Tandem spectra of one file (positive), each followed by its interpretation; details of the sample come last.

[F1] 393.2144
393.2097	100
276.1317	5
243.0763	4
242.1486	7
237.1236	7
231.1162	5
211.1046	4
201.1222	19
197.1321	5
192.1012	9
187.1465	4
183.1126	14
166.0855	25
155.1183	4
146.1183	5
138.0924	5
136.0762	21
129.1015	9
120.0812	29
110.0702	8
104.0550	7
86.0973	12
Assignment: Fragments with one fitting formula: 155.1183 C8H15N2O+, 146.1183 C7H16NO2+, 136.0762 C8H10NO+, 120.0812 C8H10N+, 86.0973 C5H12N+. Often a marker: 136.0762 (tyrosine immonium), 120.0812 (phenylalanine immonium), 86.0973 (leucine or isoleucine immonium); isomers are possible. It comes off at 217 s.

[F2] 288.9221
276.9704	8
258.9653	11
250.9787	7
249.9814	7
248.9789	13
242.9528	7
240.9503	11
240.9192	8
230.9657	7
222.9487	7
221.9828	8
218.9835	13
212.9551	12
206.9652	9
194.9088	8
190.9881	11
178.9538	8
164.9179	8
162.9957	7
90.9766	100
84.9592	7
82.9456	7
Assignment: Likely inorganic or metal-containing ion. Estimated probability 0.65. It comes off at 29 s.

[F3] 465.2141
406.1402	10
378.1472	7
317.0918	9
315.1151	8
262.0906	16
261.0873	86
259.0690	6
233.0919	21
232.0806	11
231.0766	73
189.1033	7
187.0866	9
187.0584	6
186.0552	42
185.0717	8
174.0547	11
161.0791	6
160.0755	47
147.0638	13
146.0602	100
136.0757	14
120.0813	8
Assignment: Mass differences fit C3H9N to 406.1402. Fragments with one fitting formula: 120.0813 C8H10N+. It comes off at 228 s.

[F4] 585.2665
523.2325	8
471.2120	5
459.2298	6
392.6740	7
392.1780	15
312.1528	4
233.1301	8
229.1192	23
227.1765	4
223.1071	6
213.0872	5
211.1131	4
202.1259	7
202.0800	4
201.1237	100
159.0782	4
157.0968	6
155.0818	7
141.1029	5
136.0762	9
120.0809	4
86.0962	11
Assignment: Fragments with one fitting formula: 155.0818 C7H11N2O2+, 136.0762 C8H10NO+, 86.0962 C5H12N+. It comes off at 200 s.

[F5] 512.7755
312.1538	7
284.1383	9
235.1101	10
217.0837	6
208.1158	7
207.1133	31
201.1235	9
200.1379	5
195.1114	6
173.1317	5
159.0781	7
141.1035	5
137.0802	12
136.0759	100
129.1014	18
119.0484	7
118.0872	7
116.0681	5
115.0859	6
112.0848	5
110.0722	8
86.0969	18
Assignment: Fragments with one fitting formula: 136.0759 C8H10NO+, 118.0872 C5H12NO2+, 115.0859 C5H11N2O+, 86.0969 C5H12N+. Often a marker: 136.0759 (tyrosine immonium), 86.0969 (leucine or isoleucine immonium); isomers are possible. It comes off at 205 s.

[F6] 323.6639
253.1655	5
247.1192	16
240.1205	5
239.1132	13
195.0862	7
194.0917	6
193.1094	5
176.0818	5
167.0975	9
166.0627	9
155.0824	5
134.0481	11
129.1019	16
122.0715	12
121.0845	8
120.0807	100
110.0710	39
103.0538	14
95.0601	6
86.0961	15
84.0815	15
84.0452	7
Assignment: Fragments with one fitting formula: 120.0807 C8H10N+, 110.0710 C5H8N3+, 103.0538 C8H7+, 95.0601 C5H7N2+, 86.0961 C5H12N+, 84.0815 C5H10N+, 84.0452 C4H6NO+. Often a marker: 120.0807 (phenylalanine immonium), 110.0710 (histidine immonium), 84.0815 (lysine or pipecolate immonium); isomers are possible. It comes off at 202 s.

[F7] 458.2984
247.1471	7
246.1452	33	C10H20N3O4+
230.1185	6	C14H16NO2+
229.1192	24	C10H17N2O4+
215.1387	10	C10H19N2O3+
214.1637	7
213.1608	43	C11H21N2O2+
212.0962	8
201.1251	7
199.1812	6	C11H23N2O+
187.1439	6	C9H19N2O2+
185.1647	100	C10H21N2O+
171.1136	9	C8H15N2O2+
169.0985	6
141.1028	7	C7H13N2O+
136.0757	15	C8H10NO+
133.0608	34	C4H9N2O3+
132.1052	6
129.1007	7
116.0708	6	C5H10NO2+
87.1009	6
86.0969	81	C5H12N+
Assignment: Ion C21H40N5O6+, likely [M+H]+ of C21H39N5O6; structure open. Estimated probability 0.77. It comes off at 210 s.

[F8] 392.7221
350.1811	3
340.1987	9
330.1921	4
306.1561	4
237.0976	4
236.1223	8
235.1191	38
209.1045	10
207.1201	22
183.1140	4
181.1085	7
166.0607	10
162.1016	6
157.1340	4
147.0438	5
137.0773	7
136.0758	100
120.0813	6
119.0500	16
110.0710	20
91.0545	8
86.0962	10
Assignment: Fragments with one fitting formula: 120.0813 C8H10N+, 110.0710 C5H8N3+, 91.0545 C7H7+, 86.0962 C5H12N+. Often a marker: 110.0710 (histidine immonium); isomers are possible. It comes off at 228 s.

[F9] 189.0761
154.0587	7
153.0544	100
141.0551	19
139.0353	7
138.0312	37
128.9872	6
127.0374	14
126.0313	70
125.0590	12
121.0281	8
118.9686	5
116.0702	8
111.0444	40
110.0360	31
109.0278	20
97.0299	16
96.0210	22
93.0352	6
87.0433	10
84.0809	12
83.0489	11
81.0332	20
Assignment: Mass differences fit 2 H2O to 153.0544, CH2O2 + H2O to 125.0590. Fragments with one fitting formula: 141.0551 C7H9O3+, 111.0444 C6H7O2+, 87.0433 C4H7O2+, 84.0809 C5H10N+. It comes off at 46 s.

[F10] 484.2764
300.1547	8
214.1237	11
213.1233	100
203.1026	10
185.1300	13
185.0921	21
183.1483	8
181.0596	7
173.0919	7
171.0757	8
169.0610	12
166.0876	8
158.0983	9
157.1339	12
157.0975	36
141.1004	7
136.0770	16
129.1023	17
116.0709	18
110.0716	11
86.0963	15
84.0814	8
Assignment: Fragments with one fitting formula: 173.0919 C7H13N2O3+, 171.0757 C7H11N2O3+, 169.0610 C7H9N2O3+, 157.1339 C8H17N2O+, 157.0975 C7H13N2O2+, 116.0709 C5H10NO2+, 86.0963 C5H12N+, 84.0814 C5H10N+. It comes off at 196 s.

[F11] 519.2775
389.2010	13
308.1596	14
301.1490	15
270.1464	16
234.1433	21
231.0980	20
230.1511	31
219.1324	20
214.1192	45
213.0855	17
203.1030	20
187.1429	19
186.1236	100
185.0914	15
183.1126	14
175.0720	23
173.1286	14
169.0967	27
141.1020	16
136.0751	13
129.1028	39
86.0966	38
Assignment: Fragments with one fitting formula: 129.1028 C6H13N2O+, 86.0966 C5H12N+. Often a marker: 86.0966 (leucine or isoleucine immonium); isomers are possible. It comes off at 202 s.

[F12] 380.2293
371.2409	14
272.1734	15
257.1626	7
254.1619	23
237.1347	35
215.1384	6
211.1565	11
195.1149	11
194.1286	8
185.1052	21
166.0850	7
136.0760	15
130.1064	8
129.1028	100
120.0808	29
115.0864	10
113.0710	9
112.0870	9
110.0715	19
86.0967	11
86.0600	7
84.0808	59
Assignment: Fragments with one fitting formula: 136.0760 C8H10NO+, 129.1028 C6H13N2O+, 120.0808 C8H10N+, 115.0864 C5H11N2O+, 113.0710 C5H9N2O+, 112.0870 C5H10N3+, 86.0967 C5H12N+, 86.0600 C4H8NO+, 84.0808 C5H10N+. Often a marker: 136.0760 (tyrosine immonium), 120.0808 (phenylalanine immonium), 84.0808 (lysine or pipecolate immonium); isomers are possible. Tentative formulas, best first: C18H30N5O4+, score 0.13. It comes off at 211 s.

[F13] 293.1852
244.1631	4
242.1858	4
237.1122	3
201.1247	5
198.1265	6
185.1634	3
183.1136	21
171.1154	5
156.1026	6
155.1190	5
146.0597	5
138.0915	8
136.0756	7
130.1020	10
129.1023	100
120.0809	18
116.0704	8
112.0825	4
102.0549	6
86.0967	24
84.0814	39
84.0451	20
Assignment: Fragments with one fitting formula: 156.1026 C8H14NO2+, 138.0915 C8H12NO+, 120.0809 C8H10N+, 116.0704 C5H10NO2+, 102.0549 C4H8NO2+, 86.0967 C5H12N+, 84.0814 C5H10N+, 84.0451 C4H6NO+. Often a marker: 120.0809 (phenylalanine immonium), 86.0967 (leucine or isoleucine immonium), 84.0814 (lysine or pipecolate immonium); isomers are possible. Tentative formulas, best first: C16H25N2O3+, score 0.23. It comes off at 193 s.

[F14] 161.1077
155.0609	10
145.0836	11
145.0674	5
144.0807	100	C10H10N+ (loss of NH3)
143.0730	38	C10H9N+•
142.0641	3
128.0514	6
127.0550	5
118.0710	4
117.0699	22	C9H9+ (loss of CH4N2)
116.0585	7
115.0544	26	C9H7+ (loss of CH6N2)
103.0546	7	C8H7+ (loss of C2H6N2)
91.0543	5	C7H7+ (loss of C3H6N2)
Assignment: Likely Tryptamine, NCCc1c[nH]c2ccccc12 (C10H12N2, [M+H]+). Class: Indoles and derivatives. Estimated probability 0.83. It comes off at 179 s.
Ranked candidates for C10H12N2 [M+H]+: Tryptamine, NCCc1c[nH]c2ccccc12 0.83 | not listed 0.17

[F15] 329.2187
299.2056	17
281.1973	20	C14H25N4O2+ (loss of CH4O2)
270.1820	10	C13H24N3O3+ (loss of C2H5NO)
237.1607	9	C13H21N2O2+ (loss of C2H8N2O2)
228.1318	13
224.1766	13	C12H22N3O+
200.1396	16	C9H18N3O2+
197.1606	8
193.0982	9
186.1233	37	C8H16N3O2+
173.1297	17
169.0977	9	C8H13N2O2+
168.1120	9
155.1200	9
141.1026	17	C7H13N2O+
139.0866	13	C7H11N2O+
132.1021	25	C6H14NO2+
130.1047	18
129.1020	100	C6H13N2O+
120.0822	12
86.0968	93	C5H12N+
84.0807	29	C5H10N+
Assignment: Tentative composition C15H29N4O4+. Estimated probability 0.87. It comes off at 227 s.

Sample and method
Species: Kyphosus
Acquired on: maXis
Run details: method: polar C18, ESI positive, DDA, maXis HD; material: gut digesta; extract: 50% MeOH/H2O; gut section: stomach
Study: Fishgut Samples from Kona June 2019
